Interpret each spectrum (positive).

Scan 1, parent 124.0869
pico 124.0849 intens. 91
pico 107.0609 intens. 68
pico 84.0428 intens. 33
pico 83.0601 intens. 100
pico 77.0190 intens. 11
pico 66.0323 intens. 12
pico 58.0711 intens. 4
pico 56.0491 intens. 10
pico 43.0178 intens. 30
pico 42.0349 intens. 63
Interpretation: Mass differences fit NH3 to 107.0609. By mass alone: 83.0601 C4H7N2+, 56.0491 C3H6N+. Elutes at 6192 s.

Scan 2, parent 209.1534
pico 209.1500 intens. 26
pico 147.1113 intens. 47
pico 133.1048 intens. 26
pico 109.0969 intens. 42
pico 108.0893 intens. 34
pico 107.0851 intens. 22 <C8H11+>
pico 105.0673 intens. 22
pico 95.0861 intens. 22 <C7H11+>
pico 81.0697 intens. 68 <C6H9+>
pico 81.0324 intens. 12 <C5H5O+>
pico 69.0689 intens. 77 <C5H9+>
pico 55.0542 intens. 100 <C4H7+>
Interpretation: Ion C13H21O2+, likely [M+H]+ of C13H20O2; structure open. Elutes at 6214 s.
Candidates for C13H20O2 [M+H]+, with the chance of each: CC(=O)C=CC12OC1(C)CCCC2(C)C: 0.36; 1-(4,4,7a-trimethyl-2,7-dihydro-1-benzofuran-2-yl)ethanol, CC(O)C1C=C2C(C)(C)C=CCC2(C)O1: 0.09; 1-(4,4,7a-trimethyl-2,5-dihydro-1-benzofuran-2-yl)ethanol, CC(O)C1C=C2C(C)(C)CC=CC2(C)O1: 0.08; other: 0.47

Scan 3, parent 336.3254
pico 336.3255 intens. 12 <precursor>
pico 321.1900 intens. 10
pico 319.2855 intens. 8
pico 275.2649 intens. 10
pico 240.2326 intens. 9 <C15H30NO+>
pico 207.2045 intens. 9
pico 165.1638 intens. 9 <C12H21+>
pico 149.1328 intens. 16 <C11H17+>
pico 136.1188 intens. 17
pico 121.0924 intens. 13
pico 109.0977 intens. 24
pico 97.1011 intens. 100 <C7H13+>
pico 95.0826 intens. 21
pico 93.0678 intens. 12
pico 89.0606 intens. 22
pico 83.0836 intens. 13
pico 81.0697 intens. 45 <C6H9+>
pico 72.0418 intens. 8
pico 69.0709 intens. 37
pico 67.0545 intens. 10 <C5H7+>
pico 57.0698 intens. 70 <C4H9+>
pico 55.0536 intens. 17 <C4H7+>
Interpretation: Tentative composition C22H42NO+. Elutes at 6210 s.

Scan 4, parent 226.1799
pico 198.1729 intens. 5
pico 173.1328 intens. 20 <C13H17+>
pico 121.1030 intens. 37
pico 107.0853 intens. 60 <C8H11+>
pico 102.0553 intens. 19 <C4H8NO2+>
pico 95.0856 intens. 33 <C7H11+>
pico 93.0700 intens. 5 <C7H9+>
pico 85.0630 intens. 21
pico 83.0853 intens. 29 <C6H11+>
pico 81.0690 intens. 100 <C6H9+>
pico 79.0531 intens. 7 <C6H7+>
pico 71.0836 intens. 15
pico 71.0490 intens. 18 <C4H7O+>
pico 69.0685 intens. 12
pico 55.0546 intens. 26 <C4H7+>
pico 43.0544 intens. 26 <C3H7+>
Interpretation: Ion C13H24NO2+, likely [M+H]+ of C13H23NO2; structure open. Elutes at 6190 s.

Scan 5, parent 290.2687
pico 290.2682 intens. 100 <precursor>
pico 242.2466 intens. 78 <C15H32NO+>
pico 210.2171 intens. 4
pico 187.1476 intens. 7
pico 172.9581 intens. 5
pico 122.0812 intens. 22 <C4H12NO3+>
pico 121.0979 intens. 3
pico 118.0867 intens. 12 <C5H12NO2+>
pico 100.1105 intens. 4
pico 95.0455 intens. 5
pico 88.0746 intens. 8 <C4H10NO+>
pico 74.0609 intens. 20 <C3H8NO+>
pico 71.0843 intens. 37
pico 58.0638 intens. 9
pico 56.0500 intens. 29 <C3H6N+>
pico 43.0550 intens. 9 <C3H7+>
Interpretation: [M+H]+ of C16H35NO3; a weak lead is N,N-bis(2-hydroxyethyl)dodecan-1-amine oxide, CCCCCCCCCCCC[N+]([O-])(CCO)CCO or something close to it. Elutes at 6186 s.
Candidates for C16H35NO3 [M+H]+, with the chance of each: N,N-bis(2-hydroxyethyl)dodecan-1-amine oxide, CCCCCCCCCCCC[N+]([O-])(CCO)CCO: 0.29; other: 0.71

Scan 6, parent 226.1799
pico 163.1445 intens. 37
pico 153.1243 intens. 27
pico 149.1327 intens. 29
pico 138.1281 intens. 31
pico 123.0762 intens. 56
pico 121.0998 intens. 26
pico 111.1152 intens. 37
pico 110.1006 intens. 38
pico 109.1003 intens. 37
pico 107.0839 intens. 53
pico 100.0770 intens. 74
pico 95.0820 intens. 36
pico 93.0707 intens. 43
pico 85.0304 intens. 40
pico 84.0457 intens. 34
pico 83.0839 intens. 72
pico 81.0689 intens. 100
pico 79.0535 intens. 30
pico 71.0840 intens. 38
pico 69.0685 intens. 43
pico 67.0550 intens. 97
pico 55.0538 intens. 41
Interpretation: Ion formula C13H24NO2+; adduct and structure open. This scan alone may not settle the call. Elutes at 6226 s.

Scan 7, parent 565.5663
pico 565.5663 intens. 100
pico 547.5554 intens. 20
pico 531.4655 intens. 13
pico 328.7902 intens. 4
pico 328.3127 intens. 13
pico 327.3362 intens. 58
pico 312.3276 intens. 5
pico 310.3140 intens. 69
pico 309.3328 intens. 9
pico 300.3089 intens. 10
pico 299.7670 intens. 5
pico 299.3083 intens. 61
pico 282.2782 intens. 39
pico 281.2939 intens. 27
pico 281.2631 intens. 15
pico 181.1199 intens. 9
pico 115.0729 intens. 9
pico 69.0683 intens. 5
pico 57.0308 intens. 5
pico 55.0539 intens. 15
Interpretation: Tentative composition C36H73N2O2+. Elutes at 6180 s.

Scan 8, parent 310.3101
pico 310.3110 intens. 21 <precursor>
pico 292.2967 intens. 26
pico 260.0900 intens. 27
pico 248.1926 intens. 13
pico 209.1172 intens. 22
pico 149.1298 intens. 21
pico 114.0925 intens. 33
pico 111.1160 intens. 14 <C8H15+>
pico 99.0451 intens. 16
pico 97.1003 intens. 61 <C7H13+>
pico 97.0639 intens. 22 <C6H9O+>
pico 87.0815 intens. 21
pico 86.0983 intens. 29
pico 85.1000 intens. 36 <C6H13+>
pico 83.0840 intens. 34
pico 81.0694 intens. 36 <C6H9+>
pico 71.0844 intens. 66 <C5H11+>
pico 69.0695 intens. 93 <C5H9+>
pico 67.0547 intens. 17 <C5H7+>
pico 57.0711 intens. 100
pico 55.0542 intens. 23 <C4H7+>
pico 43.0550 intens. 20 <C3H7+>
Interpretation: Ion formula C20H40NO+; adduct and structure open. Elutes at 6202 s.

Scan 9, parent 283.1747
pico 266.1086 intens. 5
pico 177.0860 intens. 7
pico 133.0834 intens. 4
pico 123.0784 intens. 5
pico 101.0697 intens. 4
pico 90.0618 intens. 5
pico 89.0598 intens. 22 <C4H9O2+>
pico 55.0540 intens. 12 <C4H7+>
pico 45.0337 intens. 100 <C2H5O+>
Interpretation: Likely Hexaethylene glycol, OCCOCCOCCOCCOCCOCCO (C12H26O7, [M+H]+). Class: Organooxygen compounds. This scan alone may not settle the call. Elutes at 6207 s.
Candidates for C12H26O7 [M+H]+, with the chance of each: Hexaethylene glycol, OCCOCCOCCOCCOCCOCCO: 0.81; other: 0.19

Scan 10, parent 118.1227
pico 118.1233 intens. 12 <precursor>
pico 100.1119 intens. 42 <C6H14N+>
pico 74.0967 intens. 31 <C4H12N+>
pico 72.0811 intens. 92 <C4H10N+>
pico 59.0733 intens. 100
pico 58.0658 intens. 64 <C3H8N+>
pico 46.0654 intens. 8 <C2H8N+>
pico 45.0335 intens. 23 <C2H5O+>
pico 44.0501 intens. 96 <C2H6N+>
Interpretation: Likely N,N-Diethylethanolamine, CCN(CC)CCO (C6H15NO, [M+H]+). Elutes at 6174 s.
Candidates for C6H15NO [M+H]+, with the chance of each: N,N-Diethylethanolamine, CCN(CC)CCO: 0.80; other: 0.20

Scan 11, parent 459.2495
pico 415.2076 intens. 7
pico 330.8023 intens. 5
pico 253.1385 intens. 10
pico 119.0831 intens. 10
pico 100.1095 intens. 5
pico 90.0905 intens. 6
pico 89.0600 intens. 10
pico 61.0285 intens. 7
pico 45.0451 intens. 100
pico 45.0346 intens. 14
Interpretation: By mass alone: 90.0905 C4H12NO+, 89.0600 C4H9O2+, 61.0285 C2H5O2+. Elutes at 6222 s.

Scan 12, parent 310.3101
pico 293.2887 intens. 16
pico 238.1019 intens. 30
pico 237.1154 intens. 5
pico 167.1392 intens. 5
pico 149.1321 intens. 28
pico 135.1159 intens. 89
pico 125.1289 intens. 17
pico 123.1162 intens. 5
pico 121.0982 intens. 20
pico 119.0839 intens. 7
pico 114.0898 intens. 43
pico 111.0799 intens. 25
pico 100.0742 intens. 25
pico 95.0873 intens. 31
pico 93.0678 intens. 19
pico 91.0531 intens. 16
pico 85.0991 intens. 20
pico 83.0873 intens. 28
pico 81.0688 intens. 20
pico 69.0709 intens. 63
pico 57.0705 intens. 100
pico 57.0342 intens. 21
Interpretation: Ion formula C20H40NO+; adduct and structure open. Elutes at 6169 s.

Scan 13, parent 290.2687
pico 290.2677 intens. 100 <precursor>
pico 272.1896 intens. 2
pico 242.2473 intens. 50 <C15H32NO+>
pico 192.1306 intens. 2
pico 122.0788 intens. 7
pico 116.0717 intens. 7
pico 88.0754 intens. 17 <C4H10NO+>
pico 85.0996 intens. 4
pico 71.0863 intens. 10 <C5H11+>
pico 57.0708 intens. 3 <C4H9+>
pico 56.0493 intens. 10 <C3H6N+>
pico 44.0485 intens. 3 <C2H6N+>
pico 43.0546 intens. 10 <C3H7+>
Interpretation: Tentative composition C16H36NO3+. Elutes at 6222 s.

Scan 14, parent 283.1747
pico 266.1097 intens. 25
pico 265.1708 intens. 7
pico 177.0892 intens. 33
pico 109.0997 intens. 18
pico 89.0601 intens. 23 <C4H9O2+>
pico 45.0338 intens. 100 <C2H5O+>
pico 43.0541 intens. 14 <C3H7+>
Interpretation: Ion C12H27O7+, likely [M+H]+ of C12H26O7; structure open. This scan alone may not settle the call. Elutes at 6162 s.
Candidates for C12H26O7 [M+H]+, with the chance of each: Hexaethylene glycol, OCCOCCOCCOCCOCCOCCO: 0.31; other: 0.69

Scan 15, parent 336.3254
pico 319.3064 intens. 15
pico 301.2860 intens. 32
pico 296.1592 intens. 10
pico 233.2218 intens. 15
pico 170.1518 intens. 9
pico 167.1806 intens. 14
pico 151.1459 intens. 21
pico 151.0968 intens. 35
pico 147.1113 intens. 22
pico 143.0673 intens. 14
pico 119.0860 intens. 20 <C9H11+>
pico 114.0917 intens. 57 <C6H12NO+>
pico 109.1020 intens. 100 <C8H13+>
pico 97.0991 intens. 25
pico 95.0859 intens. 64 <C7H11+>
pico 89.0601 intens. 28
pico 85.1027 intens. 17
pico 84.0817 intens. 25 <C5H10N+>
pico 81.0701 intens. 40 <C6H9+>
pico 67.0542 intens. 31 <C5H7+>
pico 45.0326 intens. 18 <C2H5O+>
pico 43.0539 intens. 14 <C3H7+>
Interpretation: Tentatively the lipid FA 22:2 amide (C22H41NO, [M+H]+). Elutes at 6170 s.

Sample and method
Organism: Homo sapiens
Acquired on: 6545 Q-TOF LC/MS
Dose: 8 uL injection
Title: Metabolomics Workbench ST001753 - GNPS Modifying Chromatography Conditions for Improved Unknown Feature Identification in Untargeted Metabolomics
